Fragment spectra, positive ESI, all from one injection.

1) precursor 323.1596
strong (>30%): 164.0709 [C9H10NO2+ (loss of C7H13NO3)] 182.0815 [C9H12NO3+ (loss of C7H11NO2)]
medium (5-30%): 124.0759 [C7H10NO+ (loss of C9H13NO4)] 136.0758 [C8H10NO+ (loss of C8H13NO4)] 165.0744 183.0849
weak (<5%): 70.0656 86.0966 [C5H12N+] 195.1378 236.1762
Result: Best ion formula, uncertain: C16H23N2O5+. Confidence 0.51. It comes off at 2.4 min.

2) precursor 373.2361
strong (>30%): 72.0812 [C4H10N+] 84.0811 [C5H10N+] 86.0967 [C5H12N+] 215.1395 [C10H19N2O3+ (loss of C8H14O3)] 243.1341 [C11H19N2O4+ (loss of C7H14O2)] 355.2238 [C18H31N2O5+ (loss of H2O)]
medium (5-30%): 82.0654 [C5H8N+] 130.0865 [C6H12NO2+] 132.1022 [C6H14NO2+] 187.1082 [C8H15N2O3+ (loss of C10H18O3)]
Result: Ion C18H33N2O6+, likely [M+H]+ of C18H32N2O6; structure open. Likely class: Carboxylic acids and derivatives. This scan alone may not settle the call. Confidence 0.81. It comes off at 2.4 min.

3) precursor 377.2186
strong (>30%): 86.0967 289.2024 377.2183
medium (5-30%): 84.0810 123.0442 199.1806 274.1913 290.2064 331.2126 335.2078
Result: Mass differences fit C2H2O to 335.2078, CH2O2 to 331.2126. Tentative formulas, best first: C19H29N4O4+ 0.57. The first would be C19H28N4O4 as [M+H]+. If C19H29N4O4+: main product ions: 335.2078 C17H27N4O3+, 331.2126 C18H27N4O2+, 289.2024 C16H25N4O+, 274.1913 C16H24N3O+, 199.1806 C11H23N2O+, 123.0442 C7H7O2+, 86.0967 C5H12N+, 84.0810 C5H10N+. It comes off at 2.4 min.

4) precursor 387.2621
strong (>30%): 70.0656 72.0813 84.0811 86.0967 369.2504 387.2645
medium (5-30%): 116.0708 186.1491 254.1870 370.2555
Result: Mass differences fit H2O to 369.2504. Fragments with one fitting formula: 116.0708 C5H10NO2+, 86.0967 C5H12N+, 84.0811 C5H10N+, 72.0813 C4H10N+, 70.0656 C4H8N+. Commonly read as 86.0967 (leucine or isoleucine immonium), 84.0811 (lysine or pipecolate immonium), 70.0656 (proline immonium), though other structures fit. Tentative formulas, best first: C18H35N4O5+ 0.14; C21H36N2NaO3+ 0.11. It comes off at 2.4 min.

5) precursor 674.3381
strong (>30%): 70.0655 [C4H8N+] 86.0967 [C5H12N+] 87.0555 [C3H7N2O+] 159.0766 [C6H11N2O3+] 187.0715 301.1141
medium (5-30%): 72.0812 [C4H10N+] 200.1396 [C9H18N3O2+] 215.1395 [C10H19N2O3+] 243.1339
Result: Ion C28H48N7O12+, likely [M+H]+ of C28H47N7O12; structure open. This scan alone may not settle the call. Confidence 0.78. It comes off at 2.4 min.

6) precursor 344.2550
strong (>30%): 72.0812 [C4H10N+] 86.0967 [C5H12N+] 185.1651 [C10H21N2O+ (loss of C7H13NO3)]
medium (5-30%): 186.1686 199.1808 [C11H23N2O+ (loss of C6H11NO3)] 213.1602 [C11H21N2O2+ (loss of C6H13NO2)] 227.1757 [C12H23N2O2+ (loss of C5H11NO2)] 245.1864 [C12H25N2O3+ (loss of C5H9NO)]
weak (<5%): 87.0999 231.1709 [C11H23N2O3+ (loss of C6H11NO)]
Result: [M+H]+ of C17H33N3O4; a weak lead is Val-Leu-Ile, CCC(C)C(NC(=O)C(CC(C)C)NC(=O)C(N)C(C)C)C(=O)O or something close to it. Likely class: Polypeptides. Confidence 0.52. It comes off at 2.4 min.
Ranked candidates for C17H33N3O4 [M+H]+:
- Val-Ile-Ile, CCC(C)C(NC(=O)C(NC(=O)C(N)C(C)C)C(C)CC)C(=O)O: 0.06
- Val-Ile-Leu, CCC(C)C(NC(=O)C(N)C(C)C)C(=O)NC(CC(C)C)C(=O)O: 0.04
- Val-Leu-Ile, CCC(C)C(NC(=O)C(CC(C)C)NC(=O)C(N)C(C)C)C(=O)O: 0.03
- none of these: 0.87

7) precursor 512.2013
strong (>30%): 70.0656 [C4H8N+] 72.0812 [C4H10N+] 86.0967 [C5H12N+] 120.0810 [C8H10N+] 187.1079 [C8H15N2O3+] 287.1386 [C16H19N2O3+] 327.1342 [C18H19N2O4+ (loss of C8H11NO4)]
medium (5-30%): 84.0810 [C5H10N+] 129.1024 [C6H13N2O+] 136.0759 [C8H10NO+]
Result: Best ion formula, uncertain: C26H30N3O8+. This scan alone may not settle the call. Confidence 0.74. It comes off at 2.4 min.

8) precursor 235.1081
strong (>30%): 177.0548 [C10H9O3+ (loss of C2H6N2)] 191.0817 [C10H11N2O2+ (loss of C2H4O)] 217.0976 [C12H13N2O2+ (loss of H2O)] 235.1080 [C12H15N2O3+ (precursor)]
medium (5-30%): 145.0286 [C9H5O2+ (loss of C3H10N2O)] 147.0918 [C9H11N2+ (loss of C3H4O3)] 189.1025 [C11H13N2O+ (loss of CH2O2)] 192.0853 195.0654 218.1011
Result: [M+H]+ of C12H14N2O3; best candidate, uncertain: 4-(2-hydroxyethyl)-6,7-dimethyl-1H-quinoxaline-2,3-dione, Cc1cc2[nH]c(=O)c(=O)n(CCO)c2cc1C. Confidence 0.60. It comes off at 2.4 min.
Ranked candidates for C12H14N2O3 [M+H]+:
- 4-(2-hydroxyethyl)-6,7-dimethyl-1H-quinoxaline-2,3-dione, Cc1cc2[nH]c(=O)c(=O)n(CCO)c2cc1C: 0.60
- 6-methyl-4-morpholin-4-yl-1H-furo[3,4-c]pyridin-3-one, Cc1cc2c(c(N3CCOCC3)n1)C(=O)OC2: 0.06
- none of these: 0.34

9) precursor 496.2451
strong (>30%): 408.1445 [C23H22NO6+ (loss of C4H12N2)] 496.2444 [C27H34N3O6+ (precursor)]
medium (5-30%): 70.0655 [C4H8N+] 72.0811 [C4H10N+] 84.0810 [C5H10N+] 86.0966 [C5H12N+] 120.0809 [C8H10N+] 149.0600 [C9H9O2+] 175.0392 [C10H7O3+] 325.1073 [C19H17O5+ (loss of C8H17N3O)]
Result: Best ion formula, uncertain: C27H34N3O6+. Confidence 0.57. It comes off at 2.4 min.
Ranked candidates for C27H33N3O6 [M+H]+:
- COc1c2ccc(c1OC)Oc1cc(ccc1O)C=CC(=O)NCCCNCCCCNC(=O)C=C2: 0.09
- COc1cc2cc(OC)c1C=CC(=O)NCCCCNCCCNC(=O)C=Cc1ccc(O)c(c1)O2: 0.05
- COc1cc2ccc1Oc1cc(cc(OC)c1O)C=CC(=O)NCCCCNCCCNC(=O)C=C2 (in silico): 0.04
- none of these: 0.82

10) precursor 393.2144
strong (>30%): 120.0809 [C8H10N+] 234.1240 [C12H16N3O2+ (loss of C7H13NO3)]
medium (5-30%): 86.0966 [C5H12N+] 121.0844 130.0653 [C9H8N+] 172.0760 [C11H10NO+] 175.0869 [C10H11N2O+] 217.0976 [C12H13N2O2+ (loss of C7H16N2O3)] 235.1275 262.1187 [C13H16N3O3+ (loss of C6H13NO2)]
Result: [M+H]+ of C19H28N4O5; a weak lead is Asn-Phe-Leu, CC(C)CC(NC(=O)C(Cc1ccccc1)NC(=O)C(N)CC(N)=O)C(=O)O or something close to it. Likely class: Polypeptides. Confidence 0.53. It comes off at 2.4 min.
Ranked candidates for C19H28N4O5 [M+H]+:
- Asn-Phe-Leu, CC(C)CC(NC(=O)C(Cc1ccccc1)NC(=O)C(N)CC(N)=O)C(=O)O: 0.32
- Asn-Phe-Ile, CCC(C)C(NC(=O)C(Cc1ccccc1)NC(=O)C(N)CC(N)=O)C(=O)O: 0.09
- none of these: 0.59

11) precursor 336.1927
strong (>30%): 86.0966 [C5H12N+] 120.0809 [C8H10N+] 143.1181 [C7H15N2O+ (loss of C10H11NO3)]
medium (5-30%): 70.0656 [C4H8N+] 72.0811 [C4H10N+] 132.1021 [C6H14NO2+] 166.0864 [C9H12NO2+ (loss of C8H14N2O2)] 171.1130 [C8H15N2O2+ (loss of C9H11NO2)] 177.1025 [C10H13N2O+ (loss of C7H13NO3)] 205.0977 [C11H13N2O2+ (loss of C6H13NO2)]
Result: [M+H]+ of C17H25N3O4; a weak lead is Gly-Leu-Phe, CC(C)CC(NC(=O)CN)C(=O)NC(Cc1ccccc1)C(=O)O or something close to it. Confidence 0.51. It comes off at 2.4 min.
Ranked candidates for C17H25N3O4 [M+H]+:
- Gly-Leu-Phe, CC(C)CC(NC(=O)CN)C(=O)NC(Cc1ccccc1)C(=O)O: 0.29
- Gly-Phe-Leu, CC(C)CC(NC(=O)C(Cc1ccccc1)NC(=O)CN)C(=O)O: 0.05
- Gly-Phe-Ile, CCC(C)C(NC(=O)C(Cc1ccccc1)NC(=O)CN)C(=O)O: 0.05
- Gly-Ile-Phe, CCC(C)C(NC(=O)CN)C(=O)NC(Cc1ccccc1)C(=O)O: 0.05
- none of these: 0.56

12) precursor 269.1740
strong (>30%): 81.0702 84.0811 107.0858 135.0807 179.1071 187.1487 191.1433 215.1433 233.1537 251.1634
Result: Mass differences fit H2O to 251.1634, 2 H2O to 233.1537, 3 H2O to 215.1433. Fragments with one fitting formula: 107.0858 C8H11+, 84.0811 C5H10N+, 81.0702 C6H9+. Commonly read as 84.0811 (lysine or pipecolate immonium), though other structures fit. It comes off at 2.5 min.

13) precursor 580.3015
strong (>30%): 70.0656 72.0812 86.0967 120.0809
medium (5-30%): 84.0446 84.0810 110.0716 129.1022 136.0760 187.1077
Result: Fragments with one fitting formula: 120.0809 C8H10N+, 86.0967 C5H12N+, 84.0810 C5H10N+, 84.0446 C4H6NO+, 72.0812 C4H10N+, 70.0656 C4H8N+. Commonly read as 120.0809 (phenylalanine immonium), 86.0967 (leucine or isoleucine immonium), 70.0656 (proline immonium), though other structures fit. It comes off at 2.5 min.

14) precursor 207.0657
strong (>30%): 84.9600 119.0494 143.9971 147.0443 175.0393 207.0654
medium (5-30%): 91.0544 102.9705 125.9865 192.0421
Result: [M+H-H2O]+ of C11H12O5; best candidate, uncertain: Sinapic acid, COc1cc(C=CC(=O)O)cc(OC)c1O. It comes off at 2.5 min.

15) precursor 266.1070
strong (>30%): 182.0499 [C6H8N5S+ (*Nc1nc(SC)nc2nc[nH]c12)] 248.0969 [C11H14N5S+ (loss of H2O)] 266.1073 [C11H16N5OS+ (precursor)]
medium (5-30%): 59.0497 [C3H7O+] 84.0811 [C5H10N+ (loss of C6H6N4OS)] 95.0858 [C7H11+ (loss of C4H5N5OS)] 120.0812 [C8H10N+ (loss of C3H6N4OS)] 183.0528 203.1425 231.0703 [C11H11N4S+ (loss of H2O + NH3)]
Result: [M+H]+ of C11H15N5OS, probably CSc1nc(NCC=C(C)CO)c2[nH]cnc2n1. Likely class: Imidazopyrimidines. Confidence 0.71. It comes off at 2.5 min.
Ranked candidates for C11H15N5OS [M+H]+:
- CSc1nc(NCC=C(C)CO)c2[nH]cnc2n1: 0.71
- none of these: 0.29

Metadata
Species: Mus musculus
MS platform: Q Exactive
Material: feces
Method: C18 UHPLC, Q Exactive, positive mode
Strain: C57BL/6N
Title: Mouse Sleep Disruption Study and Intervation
Tags: Sleep Disruption
